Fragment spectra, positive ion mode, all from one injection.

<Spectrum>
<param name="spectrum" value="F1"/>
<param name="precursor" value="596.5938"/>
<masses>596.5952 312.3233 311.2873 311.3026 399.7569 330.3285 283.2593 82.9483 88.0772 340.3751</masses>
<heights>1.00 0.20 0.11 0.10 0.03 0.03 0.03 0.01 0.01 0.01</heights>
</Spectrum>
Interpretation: Ion formula probably C38H78NO3+. This scan alone may not settle the call. RT 2235 s.

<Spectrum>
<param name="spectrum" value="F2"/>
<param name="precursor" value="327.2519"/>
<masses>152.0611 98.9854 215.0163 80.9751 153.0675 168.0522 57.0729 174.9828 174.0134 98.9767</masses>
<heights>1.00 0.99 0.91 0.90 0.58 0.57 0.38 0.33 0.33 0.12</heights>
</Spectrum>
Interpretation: Ion formula probably C19H35O4+. The call may need more than this one scan. Some main peaks are unassigned, so the spectrum may be mixed. RT 2236 s.

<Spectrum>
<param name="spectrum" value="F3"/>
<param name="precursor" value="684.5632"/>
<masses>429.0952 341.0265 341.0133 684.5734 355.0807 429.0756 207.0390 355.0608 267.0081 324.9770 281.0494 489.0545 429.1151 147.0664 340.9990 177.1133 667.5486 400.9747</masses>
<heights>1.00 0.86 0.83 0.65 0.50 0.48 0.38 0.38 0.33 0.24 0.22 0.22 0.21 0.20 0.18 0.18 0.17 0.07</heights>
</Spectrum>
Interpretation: Likely siloxane background ion. This scan alone may not settle the call. Estimated probability 0.93. RT 2244 s.

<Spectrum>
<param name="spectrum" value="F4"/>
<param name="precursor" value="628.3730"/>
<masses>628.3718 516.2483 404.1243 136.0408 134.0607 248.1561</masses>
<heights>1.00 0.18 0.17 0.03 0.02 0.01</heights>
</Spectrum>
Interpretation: Likely Bemotrizinol, CCCCC(CC)COc1ccc(-c2nc(-c3ccc(OC)cc3)nc(-c3ccc(OCC(CC)CCCC)cc3O)n2)c(O)c1 (C38H49N3O5, [M+H]+). Class: Phenol ethers. Estimated probability 0.71. RT 2249 s.
Chance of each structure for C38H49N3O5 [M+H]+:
- 0.71 Bemotrizinol, CCCCC(CC)COc1ccc(-c2nc(-c3ccc(OC)cc3)nc(-c3ccc(OCC(CC)CCCC)cc3O)n2)c(O)c1
- 0.04 CCCCC(CC)COc1cc(O)cc(-c2nc(-c3ccc(OC)cc3)nc(-c3ccc(OCC(CC)CCCC)cc3O)n2)c1
- 0.03 CCC(C)CC(CC)Oc1ccc(-c2nc(-c3ccc(OC)cc3)nc(-c3ccc(OC(CC)CC(C)CC)cc3O)n2)c(O)c1
- 0.22 something else
Fragment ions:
- 134.0607 C8H8NO+
- 404.1243 C22H18N3O5+
- 516.2483 C30H34N3O5+
- 628.3718 precursor

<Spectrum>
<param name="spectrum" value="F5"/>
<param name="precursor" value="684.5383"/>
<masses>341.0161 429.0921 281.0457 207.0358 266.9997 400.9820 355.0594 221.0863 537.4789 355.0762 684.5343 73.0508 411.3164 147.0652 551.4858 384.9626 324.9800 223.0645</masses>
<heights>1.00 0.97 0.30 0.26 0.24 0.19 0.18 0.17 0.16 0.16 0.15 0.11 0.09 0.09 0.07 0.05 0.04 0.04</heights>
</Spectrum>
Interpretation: Likely siloxane background ion. Estimated probability 0.95. RT 2271 s.

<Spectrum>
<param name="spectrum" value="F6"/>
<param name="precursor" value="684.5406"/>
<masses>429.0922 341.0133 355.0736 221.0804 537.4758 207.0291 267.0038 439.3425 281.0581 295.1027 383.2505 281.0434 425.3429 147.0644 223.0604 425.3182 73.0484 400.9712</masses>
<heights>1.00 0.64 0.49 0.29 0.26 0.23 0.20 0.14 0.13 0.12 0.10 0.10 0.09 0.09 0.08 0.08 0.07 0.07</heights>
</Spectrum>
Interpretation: Likely siloxane background ion. Estimated probability 0.95. RT 2279 s.

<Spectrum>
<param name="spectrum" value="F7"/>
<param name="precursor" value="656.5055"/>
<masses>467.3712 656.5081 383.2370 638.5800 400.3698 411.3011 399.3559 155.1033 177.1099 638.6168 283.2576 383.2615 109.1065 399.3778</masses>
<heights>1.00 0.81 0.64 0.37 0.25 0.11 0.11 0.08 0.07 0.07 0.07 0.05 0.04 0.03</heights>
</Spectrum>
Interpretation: Ion formula probably C37H70NO8+. RT 2281 s.
Fragment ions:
- 400.3698 C28H48O+•
- 411.3011 C23H41NO5+•
- 467.3712 C28H51O5+
- 656.5081 precursor

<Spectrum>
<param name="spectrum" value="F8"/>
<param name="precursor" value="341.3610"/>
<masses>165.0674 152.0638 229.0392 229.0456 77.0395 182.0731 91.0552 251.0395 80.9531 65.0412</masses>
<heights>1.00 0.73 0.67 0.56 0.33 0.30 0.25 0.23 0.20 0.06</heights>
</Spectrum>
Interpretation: Small ions: 91.0552 C7H7+, 77.0395 C6H5+. Commonly read as 91.0552 (benzyl or tropylium), though other structures fit. RT 2301 s.

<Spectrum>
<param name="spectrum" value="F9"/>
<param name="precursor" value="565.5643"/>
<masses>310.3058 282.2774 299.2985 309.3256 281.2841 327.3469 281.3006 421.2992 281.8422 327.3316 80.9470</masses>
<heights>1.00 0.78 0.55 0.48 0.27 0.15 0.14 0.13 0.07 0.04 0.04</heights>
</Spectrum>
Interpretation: Ion formula probably C36H73N2O2+. The call may need more than this one scan. RT 2314 s.

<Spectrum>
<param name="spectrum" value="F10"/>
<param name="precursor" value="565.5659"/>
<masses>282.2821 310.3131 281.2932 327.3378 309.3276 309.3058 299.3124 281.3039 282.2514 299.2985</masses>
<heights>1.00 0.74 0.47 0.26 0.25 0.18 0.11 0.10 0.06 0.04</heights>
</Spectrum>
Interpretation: Ion formula probably C36H73N2O2+. The call may need more than this one scan. RT 2328 s.

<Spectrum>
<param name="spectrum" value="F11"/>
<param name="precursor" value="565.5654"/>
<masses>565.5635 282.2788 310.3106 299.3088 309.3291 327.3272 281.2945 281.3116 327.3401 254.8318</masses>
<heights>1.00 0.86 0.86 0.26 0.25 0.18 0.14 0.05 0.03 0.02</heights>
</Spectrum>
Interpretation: [M+H]+ of C36H72N2O2; probably N-[2-(hexadecanoylamino)ethyl]octadecanamide, CCCCCCCCCCCCCCCCCC(=O)NCCNC(=O)CCCCCCCCCCCCCCC or a near isomer. Class: Fatty Acyls. Estimated probability 0.73. RT 2330 s.
Chance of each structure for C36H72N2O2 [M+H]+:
- 0.73 N-[2-(hexadecanoylamino)ethyl]octadecanamide, CCCCCCCCCCCCCCCCCC(=O)NCCNC(=O)CCCCCCCCCCCCCCC
- 0.27 something else
Fragment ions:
- 281.2945 C18H37N2+
- 282.2788 C18H36NO+
- 309.3291 C20H41N2+
- 310.3106 C20H40NO+
- 327.3272 C21H43O2+
- 565.5635 precursor

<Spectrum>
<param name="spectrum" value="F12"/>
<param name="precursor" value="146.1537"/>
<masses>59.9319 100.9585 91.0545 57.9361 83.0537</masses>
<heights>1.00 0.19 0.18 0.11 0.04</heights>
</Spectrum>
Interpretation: Ion formula C8H20NO+; adduct and structure open. Some main peaks are unassigned, so the spectrum may be mixed. RT 2375 s.

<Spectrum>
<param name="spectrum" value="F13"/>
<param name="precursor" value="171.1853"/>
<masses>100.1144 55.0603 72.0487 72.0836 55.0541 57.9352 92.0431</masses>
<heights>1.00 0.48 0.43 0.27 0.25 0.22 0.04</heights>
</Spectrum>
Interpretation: Ion formula C10H23N2+; adduct and structure open. This scan alone may not settle the call. Some main peaks are unassigned, so the spectrum may be mixed. RT 2381 s.

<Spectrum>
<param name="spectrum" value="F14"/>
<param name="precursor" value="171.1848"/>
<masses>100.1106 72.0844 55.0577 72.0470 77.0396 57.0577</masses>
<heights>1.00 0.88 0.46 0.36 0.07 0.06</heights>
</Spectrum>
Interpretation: Ion formula C10H23N2+; adduct and structure open. This scan alone may not settle the call. RT 2383 s.

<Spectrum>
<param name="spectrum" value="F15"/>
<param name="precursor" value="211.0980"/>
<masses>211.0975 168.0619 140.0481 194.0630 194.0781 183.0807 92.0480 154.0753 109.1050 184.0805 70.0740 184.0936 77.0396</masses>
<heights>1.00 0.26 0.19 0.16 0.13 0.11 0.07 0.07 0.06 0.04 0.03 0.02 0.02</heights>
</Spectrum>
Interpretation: Ion formula probably C12H11N4+. This scan alone may not settle the call. RT 2383 s.

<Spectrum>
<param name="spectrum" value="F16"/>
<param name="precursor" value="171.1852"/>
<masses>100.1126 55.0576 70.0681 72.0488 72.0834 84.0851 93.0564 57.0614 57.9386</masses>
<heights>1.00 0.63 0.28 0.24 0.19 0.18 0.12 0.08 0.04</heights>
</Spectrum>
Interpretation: Ion formula C10H23N2+; adduct and structure open. This scan alone may not settle the call. Some main peaks are unassigned, so the spectrum may be mixed. RT 2386 s.

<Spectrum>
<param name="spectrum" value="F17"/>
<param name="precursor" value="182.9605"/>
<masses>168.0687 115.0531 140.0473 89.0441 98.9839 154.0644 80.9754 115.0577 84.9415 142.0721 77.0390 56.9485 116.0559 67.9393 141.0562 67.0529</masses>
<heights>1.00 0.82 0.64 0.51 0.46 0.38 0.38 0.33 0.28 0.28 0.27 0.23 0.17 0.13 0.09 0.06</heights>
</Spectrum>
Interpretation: Likely inorganic or metal-containing ion. This scan alone may not settle the call. Estimated probability 0.71. RT 2392 s.

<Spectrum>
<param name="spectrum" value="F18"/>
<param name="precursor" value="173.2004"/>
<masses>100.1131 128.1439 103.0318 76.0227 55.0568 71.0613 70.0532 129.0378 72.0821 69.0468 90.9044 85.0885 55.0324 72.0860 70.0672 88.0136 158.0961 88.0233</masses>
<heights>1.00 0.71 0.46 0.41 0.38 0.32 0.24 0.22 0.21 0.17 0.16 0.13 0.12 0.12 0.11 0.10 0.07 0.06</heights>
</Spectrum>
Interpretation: Likely formula C10H24N2 ([M+H]+, ion C10H25N2+). RT 2398 s.

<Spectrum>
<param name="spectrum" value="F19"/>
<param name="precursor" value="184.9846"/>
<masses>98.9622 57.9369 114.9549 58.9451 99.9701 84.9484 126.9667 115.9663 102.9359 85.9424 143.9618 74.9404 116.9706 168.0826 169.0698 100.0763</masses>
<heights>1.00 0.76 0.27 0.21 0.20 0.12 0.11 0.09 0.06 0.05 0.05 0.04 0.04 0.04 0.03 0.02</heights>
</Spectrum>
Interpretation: Likely inorganic or metal-containing ion. Estimated probability 0.80. RT 2399 s.

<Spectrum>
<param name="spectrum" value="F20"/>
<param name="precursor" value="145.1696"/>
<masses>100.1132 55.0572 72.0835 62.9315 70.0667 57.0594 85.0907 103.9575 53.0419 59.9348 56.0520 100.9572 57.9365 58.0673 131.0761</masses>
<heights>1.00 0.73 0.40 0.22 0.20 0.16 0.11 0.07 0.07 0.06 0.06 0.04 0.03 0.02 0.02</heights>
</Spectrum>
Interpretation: Likely formula C8H20N2 ([M+H]+, ion C8H21N2+). Some main peaks are unassigned, so the spectrum may be mixed. RT 2400 s.

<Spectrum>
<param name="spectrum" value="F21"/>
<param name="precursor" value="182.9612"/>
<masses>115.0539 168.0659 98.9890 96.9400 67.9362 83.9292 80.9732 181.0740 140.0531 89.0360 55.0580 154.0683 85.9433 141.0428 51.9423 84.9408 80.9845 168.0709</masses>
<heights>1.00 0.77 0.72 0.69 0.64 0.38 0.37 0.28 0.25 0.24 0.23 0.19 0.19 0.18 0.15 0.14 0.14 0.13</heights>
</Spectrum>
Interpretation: Likely inorganic or metal-containing ion. This scan alone may not settle the call. Estimated probability 0.77. RT 2400 s.

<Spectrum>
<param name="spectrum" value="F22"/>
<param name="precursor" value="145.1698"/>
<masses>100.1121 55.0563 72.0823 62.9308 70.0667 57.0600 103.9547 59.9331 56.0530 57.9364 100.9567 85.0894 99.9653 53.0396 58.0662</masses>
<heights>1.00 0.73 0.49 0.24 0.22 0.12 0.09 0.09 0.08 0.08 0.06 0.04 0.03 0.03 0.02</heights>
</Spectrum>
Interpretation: Likely formula C8H20N2 ([M+H]+, ion C8H21N2+). RT 2401 s.

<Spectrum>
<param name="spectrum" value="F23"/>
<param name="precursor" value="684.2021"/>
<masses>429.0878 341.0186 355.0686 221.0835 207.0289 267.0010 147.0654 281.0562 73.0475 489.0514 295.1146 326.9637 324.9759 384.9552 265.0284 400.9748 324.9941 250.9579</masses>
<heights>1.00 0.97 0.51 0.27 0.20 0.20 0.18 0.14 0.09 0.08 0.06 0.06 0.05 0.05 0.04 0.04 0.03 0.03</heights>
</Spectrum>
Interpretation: Likely siloxane background ion. Estimated probability 0.95. RT 2401 s.

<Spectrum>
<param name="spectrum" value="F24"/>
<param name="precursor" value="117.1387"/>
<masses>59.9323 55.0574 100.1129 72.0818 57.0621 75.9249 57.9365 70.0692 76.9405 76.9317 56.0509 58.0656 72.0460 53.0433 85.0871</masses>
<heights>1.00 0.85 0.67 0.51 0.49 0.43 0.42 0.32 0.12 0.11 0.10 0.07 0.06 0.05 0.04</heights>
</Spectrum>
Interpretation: Likely formula C6H16N2 ([M+H]+, ion C6H17N2+). Some main peaks are unassigned, so the spectrum may be mixed. RT 2402 s.

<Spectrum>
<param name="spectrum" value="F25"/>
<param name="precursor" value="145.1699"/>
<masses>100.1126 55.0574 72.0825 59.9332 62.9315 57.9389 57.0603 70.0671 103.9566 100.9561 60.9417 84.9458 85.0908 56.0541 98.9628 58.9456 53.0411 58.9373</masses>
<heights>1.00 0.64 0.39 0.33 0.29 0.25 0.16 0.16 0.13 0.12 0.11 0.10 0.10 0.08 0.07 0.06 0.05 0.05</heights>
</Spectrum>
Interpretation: Likely formula C8H20N2 ([M+H]+, ion C8H21N2+). Some main peaks are unassigned, so the spectrum may be mixed. RT 2402 s.

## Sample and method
Source given for the study: vinegar
Instrument: Agilent 5977B,  TripleTOF5600
Material: commercial vinegar
Data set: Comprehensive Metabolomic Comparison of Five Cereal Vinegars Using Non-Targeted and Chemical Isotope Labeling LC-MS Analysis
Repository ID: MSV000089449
